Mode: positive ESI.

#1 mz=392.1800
184.0729:100%
104.1068:93% = C5H14NO+
86.0963:20% = C5H12N+
93.0694:9% = C7H9+
124.9994:8%
392.1793:7% = C15H32NNaO7P+ (precursor)
374.1704:3%
60.0811:3%
209.1165:2%
Interpretation: Best ion formula, uncertain: C15H32NNaO7P+. Confidence 0.72. It comes off at 4.7 min.

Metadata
Sample origin: Mus musculus
MS platform: Q Exactive
Study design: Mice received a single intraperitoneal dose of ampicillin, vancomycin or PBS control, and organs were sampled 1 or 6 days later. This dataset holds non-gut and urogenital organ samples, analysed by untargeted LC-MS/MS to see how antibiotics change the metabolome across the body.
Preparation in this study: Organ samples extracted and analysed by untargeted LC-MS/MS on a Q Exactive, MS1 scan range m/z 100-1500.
Sample metadata: material: heart; sex: female
Data set: ABX 3D Mouse Plates 22-28
MassIVE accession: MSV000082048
